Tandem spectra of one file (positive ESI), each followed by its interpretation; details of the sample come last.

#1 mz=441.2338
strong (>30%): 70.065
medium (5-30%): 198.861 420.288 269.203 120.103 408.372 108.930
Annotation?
Ion formula C20H33N4O7+; adduct and structure open. A better scan would help confirm this. Eluted at 352 s. Energy setting: 50.

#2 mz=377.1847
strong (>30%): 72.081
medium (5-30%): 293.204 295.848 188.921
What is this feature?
C15H29N4O5S+; most likely C15H28N4O5S as [M+H]+. No structure assigned. A better scan would help confirm this. Eluted at 352 s. Energy setting: 50.
Peak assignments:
  m/z 72.081 C4H10N+

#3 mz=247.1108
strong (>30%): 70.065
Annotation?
[M+H]+ of C10H18N2O3S; a weak lead is Prolyl-Methionine, CSCCC(NC(=O)C1CCCN1)C(=O)O or something close to it. Likely class: Carboxylic acids and derivatives. Eluted at 352 s. Energy setting: 50.
Peak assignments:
  m/z 70.065 C4H8N+
Ranked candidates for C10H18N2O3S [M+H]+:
  Prolyl-Methionine, CSCCC(NC(=O)C1CCCN1)C(=O)O (0.59)
  none of these (0.41)

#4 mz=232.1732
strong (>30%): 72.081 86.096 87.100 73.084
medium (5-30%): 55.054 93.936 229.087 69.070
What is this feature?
[M+H]+ of C11H22N2O3; a weak lead is ValylIsoleucine, CCC(C)C(NC(=O)C(N)C(C)C)C(=O)O or something close to it. Likely class: Carboxylic acids and derivatives. The selected precursor is its M+1 isotope peak. Eluted at 353 s. Energy setting: 50.

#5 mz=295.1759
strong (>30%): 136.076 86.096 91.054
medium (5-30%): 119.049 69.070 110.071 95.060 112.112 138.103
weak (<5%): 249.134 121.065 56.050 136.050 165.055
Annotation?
Ion formula probably C14H23N4O3+. The spectrum may be mixed. Eluted at 353 s. Energy setting: 50.
Peak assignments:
  m/z 138.103 C7H12N3+
  m/z 136.076 C8H10NO+
  m/z 119.049 C8H7O+
  m/z 112.112 C7H14N+
  m/z 110.071 C5H8N3+
  m/z 95.060 C5H7N2+
  m/z 91.054 C7H7+
  m/z 86.096 C5H12N+
  m/z 69.070 C5H9+

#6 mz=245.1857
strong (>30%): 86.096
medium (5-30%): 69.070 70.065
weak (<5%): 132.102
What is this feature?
[M+H]+ of C12H24N2O3; a weak lead is H-Leu-Ile-OH, CCC(C)C(NC(=O)C(N)CC(C)C)C(=O)O or something close to it. Likely class: Carboxylic acids and derivatives. Eluted at 353 s. Energy setting: 50.
Peak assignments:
  m/z 86.096 C5H12N+
  m/z 70.065 C4H8N+
  m/z 69.070 C5H9+

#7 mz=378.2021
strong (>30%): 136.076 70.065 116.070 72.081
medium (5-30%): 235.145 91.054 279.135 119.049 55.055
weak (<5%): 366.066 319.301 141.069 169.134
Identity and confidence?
[M+H]+ of C19H27N3O5; a weak lead is Tyr-Val-Pro, CC(C)C(NC(=O)C(N)Cc1ccc(O)cc1)C(=O)N1CCCC1C(=O)O or something close to it. Likely class: Carboxylic acids and derivatives. Eluted at 353 s. Energy setting: 50.
Peak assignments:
  m/z 235.145 C13H19N2O2+
  m/z 141.069 C11H9+
  m/z 136.076 C8H10NO+
  m/z 119.049 C8H7O+
  m/z 116.070 C5H10NO2+
  m/z 91.054 C7H7+
  m/z 72.081 C4H10N+
  m/z 70.065 C4H8N+
  m/z 55.055 C4H7+
Ranked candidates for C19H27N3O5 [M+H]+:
  Val-Tyr-Pro, CC(C)C(N)C(=O)NC(Cc1ccc(O)cc1)C(=O)N1CCCC1C(=O)O (0.27)
  Tyr-Val-Pro, CC(C)C(NC(=O)C(N)Cc1ccc(O)cc1)C(=O)N1CCCC1C(=O)O (0.20)
  none of these (0.53)

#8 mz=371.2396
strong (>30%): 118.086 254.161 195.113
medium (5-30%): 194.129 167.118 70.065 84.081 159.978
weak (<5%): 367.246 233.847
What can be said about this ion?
Small ions: 167.118 C9H15N2O+, 118.086 C5H12NO2+, 84.081 C5H10N+, 70.065 C4H8N+. Formula: undetermined. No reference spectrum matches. Eluted at 354 s. Energy setting: 50.

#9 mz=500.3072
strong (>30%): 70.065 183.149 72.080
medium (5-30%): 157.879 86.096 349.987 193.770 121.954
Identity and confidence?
Small ions: 86.096 C5H12N+, 72.080 C4H10N+, 70.065 C4H8N+. Formula: undetermined. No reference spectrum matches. Eluted at 354 s. Energy setting: 50.

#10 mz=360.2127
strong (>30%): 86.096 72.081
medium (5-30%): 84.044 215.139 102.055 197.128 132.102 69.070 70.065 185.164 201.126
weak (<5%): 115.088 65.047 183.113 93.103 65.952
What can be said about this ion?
[M+H]+ of C16H29N3O6; a weak lead is Glu-Val-Leu, CC(C)CC(NC(=O)C(NC(=O)C(N)CCC(=O)O)C(C)C)C(=O)O or something close to it. Likely class: Polypeptides. Eluted at 354 s. Energy setting: 50.
Peak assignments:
  m/z 215.139 C10H19N2O3+
  m/z 197.128 C10H17N2O2+
  m/z 185.164 C10H21N2O+
  m/z 183.113 C9H15N2O2+
  m/z 132.102 C6H14NO2+
  m/z 102.055 C4H8NO2+
  m/z 86.096 C5H12N+
  m/z 84.044 C4H6NO+
  m/z 72.081 C4H10N+
  m/z 70.065 C4H8N+
  m/z 69.070 C5H9+
Ranked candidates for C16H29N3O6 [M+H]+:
  Glu-Val-Ile, CCC(C)C(NC(=O)C(NC(=O)C(N)CCC(=O)O)C(C)C)C(=O)O (0.30)
  Glu-Val-Leu, CC(C)CC(NC(=O)C(NC(=O)C(N)CCC(=O)O)C(C)C)C(=O)O (0.10)
  none of these (0.60)

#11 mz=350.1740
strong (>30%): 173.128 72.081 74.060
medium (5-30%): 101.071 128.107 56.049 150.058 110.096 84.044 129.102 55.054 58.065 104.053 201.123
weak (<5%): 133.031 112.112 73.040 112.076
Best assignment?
[M+H]+ of C14H27N3O5S; a weak lead is Thr-Val-Met, CSCCC(NC(=O)C(NC(=O)C(N)C(C)O)C(C)C)C(=O)O or something close to it. Eluted at 354 s. Energy setting: 50.
Peak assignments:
  m/z 201.123 C9H17N2O3+
  m/z 173.128 C8H17N2O2+
  m/z 150.058 C5H12NO2S+
  m/z 133.031 C5H9O2S+
  m/z 129.102 C6H13N2O+
  m/z 128.107 C7H14NO+
  m/z 112.112 C7H14N+
  m/z 110.096 C7H12N+
  m/z 104.053 C4H10NS+
  m/z 101.071 C4H9N2O+
  m/z 84.044 C4H6NO+
  m/z 74.060 C3H8NO+
  m/z 72.081 C4H10N+
  m/z 58.065 C3H8N+
  m/z 56.049 C3H6N+
  m/z 55.054 C4H7+
Ranked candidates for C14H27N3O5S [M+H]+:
  Thr-Val-Met, CSCCC(NC(=O)C(NC(=O)C(N)C(C)O)C(C)C)C(=O)O (0.68)
  Val-Thr-Met, CSCCC(NC(=O)C(NC(=O)C(N)C(C)C)C(C)O)C(=O)O (0.05)
  none of these (0.27)

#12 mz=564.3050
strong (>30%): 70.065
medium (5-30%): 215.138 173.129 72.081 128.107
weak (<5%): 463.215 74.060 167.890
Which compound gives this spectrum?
Small ions: 72.081 C4H10N+, 70.065 C4H8N+. Formula: undetermined. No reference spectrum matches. Eluted at 354 s. Energy setting: 50.

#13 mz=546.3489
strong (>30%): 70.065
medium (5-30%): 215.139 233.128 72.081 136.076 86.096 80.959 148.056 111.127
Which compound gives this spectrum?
Small ions: 136.076 C8H10NO+, 86.096 C5H12N+, 72.081 C4H10N+, 70.065 C4H8N+. Formula: undetermined. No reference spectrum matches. Eluted at 354 s. Energy setting: 50.

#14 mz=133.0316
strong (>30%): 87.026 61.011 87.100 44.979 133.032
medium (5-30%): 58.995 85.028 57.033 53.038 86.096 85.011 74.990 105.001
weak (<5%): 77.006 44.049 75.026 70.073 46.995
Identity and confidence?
C5H9O2S+; most likely C5H8O2S as [M+H]+. No structure assigned. The spectrum may be mixed. Eluted at 355 s. Energy setting: 50.
Peak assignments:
  m/z 133.032 C5H9O2S+ (precursor)
  m/z 105.001 C3H5O2S+
  m/z 87.026 C4H7S+
  m/z 85.028 C4H5O2+
  m/z 85.011 C4H5S+
  m/z 77.006 C2H5OS+
  m/z 74.990 C2H3OS+
  m/z 61.011 C2H5S+
  m/z 58.995 C2H3S+
  m/z 57.033 C3H5O+
  m/z 53.038 C4H5+
  m/z 44.979 CHS+
Ranked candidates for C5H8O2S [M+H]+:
  3-methylsulfanyloxolan-2-one, CSC1CCOC1=O (0.19)
  none of these (0.81)

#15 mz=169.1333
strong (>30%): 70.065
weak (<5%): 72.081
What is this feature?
C9H17N2O+; most likely C9H16N2O as [M+H]+. No structure assigned. Eluted at 355 s. Energy setting: 50.
Peak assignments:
  m/z 72.081 C4H10N+
  m/z 70.065 C4H8N+

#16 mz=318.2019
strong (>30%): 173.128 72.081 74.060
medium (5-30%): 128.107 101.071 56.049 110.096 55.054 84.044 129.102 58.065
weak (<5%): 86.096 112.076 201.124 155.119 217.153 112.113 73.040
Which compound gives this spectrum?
[M+H]+ of C14H27N3O5; a weak lead is Thr-Val-Val, CC(C)C(NC(=O)C(NC(=O)C(N)C(C)O)C(C)C)C(=O)O or something close to it. Likely class: Polypeptides. Eluted at 355 s. Energy setting: 50.
Peak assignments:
  m/z 173.128 C8H17N2O2+
  m/z 129.102 C6H13N2O+
  m/z 128.107 C7H14NO+
  m/z 110.096 C7H12N+
  m/z 101.071 C4H9N2O+
  m/z 86.096 C5H12N+
  m/z 84.044 C4H6NO+
  m/z 74.060 C3H8NO+
  m/z 72.081 C4H10N+
  m/z 58.065 C3H8N+
  m/z 56.049 C3H6N+
  m/z 55.054 C4H7+
Ranked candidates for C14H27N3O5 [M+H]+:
  Thr-Val-Val, CC(C)C(NC(=O)C(NC(=O)C(N)C(C)O)C(C)C)C(=O)O (0.59)
  none of these (0.41)

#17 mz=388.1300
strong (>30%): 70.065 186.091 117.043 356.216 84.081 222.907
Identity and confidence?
[M+K]+ of C14H27N3O5S; a weak lead is Thr-Val-Met, CSCCC(NC(=O)C(NC(=O)C(N)C(C)O)C(C)C)C(=O)O or something close to it. Likely class: Carboxylic acids and derivatives. This ion alone may not settle the call. Eluted at 355 s. Energy setting: 50.
Peak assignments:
  m/z 186.091 C12H12NO+
  m/z 84.081 C5H10N+
  m/z 70.065 C4H8N+

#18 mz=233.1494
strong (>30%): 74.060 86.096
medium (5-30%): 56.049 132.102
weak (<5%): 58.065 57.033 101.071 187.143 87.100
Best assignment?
C10H21N2O4+; most likely C10H20N2O4 as [M+H]+. No structure assigned. Likely class: Carboxylic acids and derivatives. Eluted at 355 s. Energy setting: 50.
Peak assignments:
  m/z 132.102 C6H14NO2+
  m/z 86.096 C5H12N+
  m/z 74.060 C3H8NO+
  m/z 58.065 C3H8N+
  m/z 56.049 C3H6N+
Ranked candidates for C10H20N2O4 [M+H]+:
  Threonylleucine, CC(C)CC(NC(=O)C(N)C(C)O)C(=O)O (0.30)
  Thr-Ile, CCC(C)C(NC(=O)C(N)C(C)O)C(=O)O (0.10)
  none of these (0.60)

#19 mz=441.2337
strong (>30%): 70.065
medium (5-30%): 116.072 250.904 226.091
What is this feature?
C20H33N4O7+; most likely C20H32N4O7 as [M+H]+. No structure assigned. Likely class: Polypeptides. A better scan would help confirm this. Eluted at 356 s. Energy setting: 50.
Peak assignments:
  m/z 226.091 C7H16NO7+
  m/z 70.065 C4H8N+
Ranked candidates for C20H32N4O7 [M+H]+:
  CC(C)C(NC(=O)C1CCCN1)C(=O)N1CCCC1C(=O)NC(CCC(=O)O)C(=O)O (in silico) (0.15)
  CC(C)C(N)C(=O)N1CCCC1C(=O)N1CCCC1C(=O)NC(CCC(=O)O)C(=O)O (in silico) (0.03)
  none of these (0.82)

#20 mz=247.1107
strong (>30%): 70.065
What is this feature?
[M+H]+ of C10H18N2O3S; a weak lead is Methionylproline, CSCCC(N)C(=O)N1CCCC1C(=O)O or something close to it. Likely class: Carboxylic acids and derivatives. A better scan would help confirm this. Eluted at 357 s. Energy setting: 50.
Peak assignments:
  m/z 70.065 C4H8N+
Ranked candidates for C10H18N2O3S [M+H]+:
  Methionylproline, CSCCC(N)C(=O)N1CCCC1C(=O)O (0.68)
  Prolyl-Methionine, CSCCC(NC(=O)C1CCCN1)C(=O)O (0.04)
  none of these (0.28)

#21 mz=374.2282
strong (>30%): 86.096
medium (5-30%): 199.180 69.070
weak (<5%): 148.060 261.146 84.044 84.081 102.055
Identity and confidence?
[M+H]+ of C17H31N3O6; a weak lead is Ile-Ile-Glu, CCC(C)C(N)C(=O)NC(C(=O)NC(CCC(=O)O)C(=O)O)C(C)CC or something close to it. Eluted at 357 s. Energy setting: 50.
Peak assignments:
  m/z 199.180 C11H23N2O+
  m/z 148.060 C5H10NO4+
  m/z 86.096 C5H12N+
  m/z 69.070 C5H9+
Ranked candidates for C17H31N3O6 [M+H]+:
  Ile-Ile-Glu, CCC(C)C(N)C(=O)NC(C(=O)NC(CCC(=O)O)C(=O)O)C(C)CC (0.16)
  Leu-Leu-Glu, CC(C)CC(N)C(=O)NC(CC(C)C)C(=O)NC(CCC(=O)O)C(=O)O (0.10)
  Ile-Leu-Glu, CCC(C)C(N)C(=O)NC(CC(C)C)C(=O)NC(CCC(=O)O)C(=O)O (0.07)
  Leu-Ile-Glu, CCC(C)C(NC(=O)C(N)CC(C)C)C(=O)NC(CCC(=O)O)C(=O)O (0.05)
  none of these (0.62)

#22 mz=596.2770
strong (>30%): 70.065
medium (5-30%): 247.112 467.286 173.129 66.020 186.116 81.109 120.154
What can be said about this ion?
Small ions: 173.129 C8H17N2O2+, 70.065 C4H8N+. Formula candidates: C30H36F2N7O4+, score 0.15. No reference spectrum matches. Eluted at 357 s. Energy setting: 50.

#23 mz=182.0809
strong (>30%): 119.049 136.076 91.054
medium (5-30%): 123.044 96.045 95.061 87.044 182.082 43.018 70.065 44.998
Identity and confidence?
Likely Tyrosine, NC(Cc1ccc(O)cc1)C(=O)O (C9H11NO3, [M+H]+). Likely class: Carboxylic acids and derivatives. Eluted at 357 s. Energy setting: 50.
Peak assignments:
  m/z 182.082 C9H12NO3+ (precursor)
  m/z 136.076 C8H10NO+ tyrosine immonium
  m/z 123.044 C7H7O2+
  m/z 119.049 C8H7O+
  m/z 96.045 C5H6NO+
  m/z 91.054 C7H7+ benzyl/tropylium
  m/z 87.044 C4H7O2+
  m/z 70.065 C4H8N+
  m/z 43.018 C2H3O+
Ranked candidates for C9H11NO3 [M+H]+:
  Tyrosine, NC(Cc1ccc(O)cc1)C(=O)O (0.89)
  none of these (0.11)

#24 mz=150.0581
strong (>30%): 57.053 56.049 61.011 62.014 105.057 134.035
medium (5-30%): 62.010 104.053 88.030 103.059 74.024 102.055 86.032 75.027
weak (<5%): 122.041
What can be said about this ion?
Ion formula C5H12NO2S+; adduct and structure open. Eluted at 357 s. Energy setting: 50.

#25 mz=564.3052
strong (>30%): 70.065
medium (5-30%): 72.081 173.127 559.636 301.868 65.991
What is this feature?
Small ions: 72.081 C4H10N+, 70.065 C4H8N+. Formula: undetermined. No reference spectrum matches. Eluted at 357 s. Energy setting: 50.

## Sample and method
Species: Escherichia coli
Mass spectrometer: Thermo Orbitrap Exploris 240
Time: 4 h
Strain: clinical isolate
Material: culture supernatant
Treatment: untreated growth control
Project: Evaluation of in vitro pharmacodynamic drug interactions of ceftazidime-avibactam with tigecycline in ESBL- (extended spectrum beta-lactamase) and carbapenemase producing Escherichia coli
